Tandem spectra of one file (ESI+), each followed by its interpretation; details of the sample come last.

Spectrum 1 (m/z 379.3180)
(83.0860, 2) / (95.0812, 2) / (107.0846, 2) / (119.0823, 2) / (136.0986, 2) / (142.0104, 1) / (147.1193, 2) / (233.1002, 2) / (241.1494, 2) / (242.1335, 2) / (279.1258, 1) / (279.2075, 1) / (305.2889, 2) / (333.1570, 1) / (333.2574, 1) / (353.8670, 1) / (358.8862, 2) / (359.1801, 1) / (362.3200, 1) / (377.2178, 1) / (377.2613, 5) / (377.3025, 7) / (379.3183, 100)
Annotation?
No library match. No formula scored well. Fragments with one fitting formula: 107.0846 C8H11+, 83.0860 C6H11+. RT = 8.0 min

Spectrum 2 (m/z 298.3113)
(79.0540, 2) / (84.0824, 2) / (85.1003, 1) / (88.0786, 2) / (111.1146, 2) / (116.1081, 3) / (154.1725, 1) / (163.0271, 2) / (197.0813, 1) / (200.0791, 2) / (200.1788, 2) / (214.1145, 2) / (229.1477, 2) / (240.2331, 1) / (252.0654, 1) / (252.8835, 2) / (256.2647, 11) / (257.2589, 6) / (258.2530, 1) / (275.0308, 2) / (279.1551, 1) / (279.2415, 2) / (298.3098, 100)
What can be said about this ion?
Best ion formula, uncertain: C19H40NO+. RT = 7.8 min

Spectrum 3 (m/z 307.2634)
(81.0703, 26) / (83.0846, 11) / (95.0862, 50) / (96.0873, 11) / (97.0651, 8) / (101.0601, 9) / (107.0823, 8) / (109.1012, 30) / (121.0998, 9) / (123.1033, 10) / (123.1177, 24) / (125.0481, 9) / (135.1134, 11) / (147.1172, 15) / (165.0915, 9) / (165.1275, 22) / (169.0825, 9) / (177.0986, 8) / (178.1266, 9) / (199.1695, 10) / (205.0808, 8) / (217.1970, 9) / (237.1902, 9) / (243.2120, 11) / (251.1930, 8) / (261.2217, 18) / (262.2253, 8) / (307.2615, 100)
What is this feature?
Fragments: 109.1012 C8H13+, 95.0862 C7H11+, 81.0703 C6H9+. Likely the lipid FA 18:3 ethyl ester (C20H34O2, [M+H]+). RT = 7.9 min

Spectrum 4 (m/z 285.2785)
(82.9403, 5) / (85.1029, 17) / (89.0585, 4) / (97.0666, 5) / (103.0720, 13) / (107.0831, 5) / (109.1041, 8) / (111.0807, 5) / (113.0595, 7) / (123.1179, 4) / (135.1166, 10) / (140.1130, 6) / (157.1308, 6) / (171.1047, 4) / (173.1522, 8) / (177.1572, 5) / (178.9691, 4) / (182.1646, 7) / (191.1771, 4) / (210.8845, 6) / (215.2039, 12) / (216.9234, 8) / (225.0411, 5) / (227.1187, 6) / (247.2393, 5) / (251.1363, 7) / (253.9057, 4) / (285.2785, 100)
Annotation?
Best ion formula, uncertain: C18H37O2+. RT = 8.0 min

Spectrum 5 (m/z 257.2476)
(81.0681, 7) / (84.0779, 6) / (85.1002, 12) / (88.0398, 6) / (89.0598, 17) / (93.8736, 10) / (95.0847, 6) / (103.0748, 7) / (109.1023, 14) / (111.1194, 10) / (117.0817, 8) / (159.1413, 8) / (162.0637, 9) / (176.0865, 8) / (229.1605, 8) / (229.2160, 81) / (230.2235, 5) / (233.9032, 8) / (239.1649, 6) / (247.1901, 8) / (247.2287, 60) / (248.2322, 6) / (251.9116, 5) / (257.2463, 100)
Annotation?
Ion formula C16H33O2+; adduct and structure open. A better scan would help confirm this. RT = 8.1 min

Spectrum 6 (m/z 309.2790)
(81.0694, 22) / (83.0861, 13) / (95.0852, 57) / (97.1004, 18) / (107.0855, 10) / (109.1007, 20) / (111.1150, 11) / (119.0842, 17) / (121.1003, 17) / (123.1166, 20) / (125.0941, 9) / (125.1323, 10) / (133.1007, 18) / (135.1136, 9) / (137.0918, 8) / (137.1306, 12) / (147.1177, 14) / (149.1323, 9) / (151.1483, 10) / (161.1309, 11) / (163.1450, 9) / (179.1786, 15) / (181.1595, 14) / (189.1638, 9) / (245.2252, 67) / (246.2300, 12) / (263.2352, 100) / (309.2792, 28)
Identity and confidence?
Tentatively the lipid FA 18:2 ethyl ester (C20H36O2, [M+H]+). Estimated probability 0.50. RT = 8.3 min

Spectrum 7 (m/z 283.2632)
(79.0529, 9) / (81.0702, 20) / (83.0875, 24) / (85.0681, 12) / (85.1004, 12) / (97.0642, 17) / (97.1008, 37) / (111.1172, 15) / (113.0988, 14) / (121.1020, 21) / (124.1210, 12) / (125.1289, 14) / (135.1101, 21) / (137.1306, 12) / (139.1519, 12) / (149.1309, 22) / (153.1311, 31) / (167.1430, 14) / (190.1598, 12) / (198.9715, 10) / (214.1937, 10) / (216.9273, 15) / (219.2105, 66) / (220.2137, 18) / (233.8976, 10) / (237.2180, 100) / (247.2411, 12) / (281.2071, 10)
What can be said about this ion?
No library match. No formula scored well. Mass differences fit 2 H2O to 247.2411. Fragments with one fitting formula: 167.1430 C11H19O+, 111.1172 C8H15+, 97.1008 C7H13+, 85.1004 C6H13+, 81.0702 C6H9+. RT = 8.2 min

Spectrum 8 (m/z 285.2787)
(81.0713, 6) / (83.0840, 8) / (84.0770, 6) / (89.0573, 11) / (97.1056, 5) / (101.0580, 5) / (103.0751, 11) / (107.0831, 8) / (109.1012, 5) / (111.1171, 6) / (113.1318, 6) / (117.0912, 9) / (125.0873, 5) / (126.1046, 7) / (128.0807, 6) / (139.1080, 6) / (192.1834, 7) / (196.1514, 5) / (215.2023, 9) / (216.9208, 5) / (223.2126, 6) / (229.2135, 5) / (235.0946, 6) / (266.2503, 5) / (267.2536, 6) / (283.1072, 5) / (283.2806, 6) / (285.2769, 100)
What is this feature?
Main product ions: 117.0912 C6H13O2+, 113.1318 C8H17+, 111.1171 C8H15+, 109.1012 C8H13+, 103.0751 C5H11O2+. Best ion formula, uncertain: C18H37O2+. RT = 8.0 min

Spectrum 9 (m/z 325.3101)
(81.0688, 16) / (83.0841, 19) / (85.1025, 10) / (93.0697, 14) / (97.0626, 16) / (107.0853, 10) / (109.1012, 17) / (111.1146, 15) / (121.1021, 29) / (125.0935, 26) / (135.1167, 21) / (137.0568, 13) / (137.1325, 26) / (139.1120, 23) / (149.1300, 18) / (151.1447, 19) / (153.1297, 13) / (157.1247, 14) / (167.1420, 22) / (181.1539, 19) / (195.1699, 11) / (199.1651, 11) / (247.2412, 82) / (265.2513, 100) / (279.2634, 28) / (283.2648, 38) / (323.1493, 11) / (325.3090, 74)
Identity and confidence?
Tentatively the lipid FA 18:1 ester of isopropanol (C21H40O2, [M+H]+). A better scan would help confirm this. Estimated probability 0.54. RT = 7.8 min

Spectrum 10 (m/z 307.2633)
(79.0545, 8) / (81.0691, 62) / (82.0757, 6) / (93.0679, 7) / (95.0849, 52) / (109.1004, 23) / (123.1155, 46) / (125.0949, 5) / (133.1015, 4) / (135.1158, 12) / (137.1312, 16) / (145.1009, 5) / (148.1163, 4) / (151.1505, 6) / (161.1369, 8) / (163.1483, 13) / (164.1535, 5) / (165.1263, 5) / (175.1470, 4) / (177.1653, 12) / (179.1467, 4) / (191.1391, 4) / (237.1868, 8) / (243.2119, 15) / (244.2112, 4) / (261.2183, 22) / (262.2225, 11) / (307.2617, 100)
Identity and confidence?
Ion C20H35O2+, likely [M+H]+ of C20H34O2; structure open. Class: Fatty Acyls. Estimated probability 0.92. RT = 7.9 min

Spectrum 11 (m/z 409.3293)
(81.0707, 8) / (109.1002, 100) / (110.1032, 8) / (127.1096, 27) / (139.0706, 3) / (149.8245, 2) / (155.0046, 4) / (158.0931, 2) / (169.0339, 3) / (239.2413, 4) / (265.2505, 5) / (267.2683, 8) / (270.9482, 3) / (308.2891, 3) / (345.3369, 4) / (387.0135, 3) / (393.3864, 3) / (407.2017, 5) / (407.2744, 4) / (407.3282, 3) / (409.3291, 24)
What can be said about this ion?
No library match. Candidate ion formulas, none certain: C25H45O4+, score 0.26. Fragments with one fitting formula: 109.1002 C8H13+. RT = 8.2 min

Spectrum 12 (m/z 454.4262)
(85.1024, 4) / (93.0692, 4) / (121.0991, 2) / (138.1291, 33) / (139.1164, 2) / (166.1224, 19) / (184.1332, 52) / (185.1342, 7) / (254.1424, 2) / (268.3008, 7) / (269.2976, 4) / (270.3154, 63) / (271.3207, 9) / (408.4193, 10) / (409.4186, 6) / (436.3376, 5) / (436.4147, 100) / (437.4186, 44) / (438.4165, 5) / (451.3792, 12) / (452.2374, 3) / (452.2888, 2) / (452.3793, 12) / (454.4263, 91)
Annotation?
[M+H]+ of C28H55NO3; a weak lead is 10-(octadecylamino)-10-oxodecanoic acid, CCCCCCCCCCCCCCCCCCNC(=O)CCCCCCCCC(=O)O or something close to it. Class: Fatty Acyls. Estimated probability 0.66. RT = 8.2 min.
Structure candidates for C28H55NO3 [M+H]+, most likely first: 10-(octadecylamino)-10-oxodecanoic acid, CCCCCCCCCCCCCCCCCCNC(=O)CCCCCCCCC(=O)O: 0.66; other: 0.34

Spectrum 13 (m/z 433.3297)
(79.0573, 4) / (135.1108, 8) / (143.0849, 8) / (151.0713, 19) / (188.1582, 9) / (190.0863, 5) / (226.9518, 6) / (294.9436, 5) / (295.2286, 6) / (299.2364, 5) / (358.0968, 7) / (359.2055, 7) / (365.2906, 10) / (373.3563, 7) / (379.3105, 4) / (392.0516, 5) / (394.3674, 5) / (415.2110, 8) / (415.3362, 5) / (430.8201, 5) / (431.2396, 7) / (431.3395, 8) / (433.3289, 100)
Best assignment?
Best ion formula, uncertain: C27H45O4+. A better scan would help confirm this. RT = 7.8 min

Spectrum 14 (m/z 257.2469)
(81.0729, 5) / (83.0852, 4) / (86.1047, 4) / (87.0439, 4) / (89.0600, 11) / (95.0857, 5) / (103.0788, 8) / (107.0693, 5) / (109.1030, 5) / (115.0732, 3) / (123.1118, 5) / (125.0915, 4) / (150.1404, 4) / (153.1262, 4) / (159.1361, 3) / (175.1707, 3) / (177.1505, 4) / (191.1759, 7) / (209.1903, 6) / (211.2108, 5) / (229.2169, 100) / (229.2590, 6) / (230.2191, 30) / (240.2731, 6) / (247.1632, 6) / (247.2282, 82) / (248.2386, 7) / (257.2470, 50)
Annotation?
Ion formula C16H33O2+; adduct and structure open. A better scan would help confirm this. RT = 8.1 min

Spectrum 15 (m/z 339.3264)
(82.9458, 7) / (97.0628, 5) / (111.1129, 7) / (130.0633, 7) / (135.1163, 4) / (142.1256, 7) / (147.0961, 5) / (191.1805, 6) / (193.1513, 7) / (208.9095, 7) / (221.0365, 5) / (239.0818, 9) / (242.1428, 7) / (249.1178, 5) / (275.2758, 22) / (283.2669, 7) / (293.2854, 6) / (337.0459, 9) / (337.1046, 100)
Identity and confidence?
Best ion formula, uncertain: C22H43O2+. A better scan would help confirm this. Much of the strong signal is not assigned to this ion. RT = 8.0 min

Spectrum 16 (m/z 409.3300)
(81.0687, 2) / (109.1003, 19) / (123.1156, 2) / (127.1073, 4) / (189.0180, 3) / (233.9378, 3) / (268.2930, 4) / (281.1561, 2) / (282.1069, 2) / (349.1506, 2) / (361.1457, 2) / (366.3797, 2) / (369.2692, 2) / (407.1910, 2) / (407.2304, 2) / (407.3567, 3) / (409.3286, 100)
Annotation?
Peaks explained: 123.1156 C9H15+, 109.1003 C8H13+, 81.0687 C6H9+. Best ion formula, uncertain: C25H45O4+. Estimated probability 0.54. RT = 8.2 min

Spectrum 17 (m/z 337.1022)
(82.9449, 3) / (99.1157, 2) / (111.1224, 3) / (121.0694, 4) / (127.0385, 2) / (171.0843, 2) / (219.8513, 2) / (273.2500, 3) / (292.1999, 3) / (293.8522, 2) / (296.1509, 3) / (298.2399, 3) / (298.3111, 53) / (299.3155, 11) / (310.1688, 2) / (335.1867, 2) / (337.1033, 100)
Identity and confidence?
Best ion formula, uncertain: C18H18NaO5+. A better scan would help confirm this. RT = 8.1 min

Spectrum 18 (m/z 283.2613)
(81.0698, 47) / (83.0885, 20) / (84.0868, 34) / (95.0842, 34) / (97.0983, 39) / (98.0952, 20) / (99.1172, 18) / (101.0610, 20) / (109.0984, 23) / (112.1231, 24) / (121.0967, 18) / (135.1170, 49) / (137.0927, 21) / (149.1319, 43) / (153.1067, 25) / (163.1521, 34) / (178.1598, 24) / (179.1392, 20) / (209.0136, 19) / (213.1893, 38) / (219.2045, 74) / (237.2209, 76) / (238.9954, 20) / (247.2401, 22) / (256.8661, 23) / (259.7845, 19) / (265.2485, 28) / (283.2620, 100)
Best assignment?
Main product ions: 237.2209 C16H29O+, 149.1319 C11H17+, 135.1170 C10H15+, 81.0698 C6H9+. Tentatively the lipid FA 16:1 ethyl ester (C18H34O2, [M+H]+). Much of the strong signal is not assigned to this ion. RT = 8.2 min

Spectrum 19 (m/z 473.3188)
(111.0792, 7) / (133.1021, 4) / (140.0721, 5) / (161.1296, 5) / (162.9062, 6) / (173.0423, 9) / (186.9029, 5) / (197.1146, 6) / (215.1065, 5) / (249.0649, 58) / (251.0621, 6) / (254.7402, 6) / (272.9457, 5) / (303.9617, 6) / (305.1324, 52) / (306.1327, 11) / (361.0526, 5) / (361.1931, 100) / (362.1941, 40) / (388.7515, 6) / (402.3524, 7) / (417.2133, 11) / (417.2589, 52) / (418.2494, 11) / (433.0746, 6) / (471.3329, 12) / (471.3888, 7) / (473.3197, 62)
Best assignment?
Best ion formula, uncertain: C29H46O3P+. A better scan would help confirm this. RT = 8.3 min

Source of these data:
Species: Homo sapiens
Mass spectrometer: impact
Study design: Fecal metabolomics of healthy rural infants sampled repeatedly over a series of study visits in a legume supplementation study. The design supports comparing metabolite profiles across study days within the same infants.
Sample metadata: extract: ethanol-water (9:1); time: day 2; material: feces; method: C18 reverse phase, ESI positive, Maxis Impact HD; clinical group: healthy
Data set: Malawi Legume Study
Tags: Stool, metabolomics
Repository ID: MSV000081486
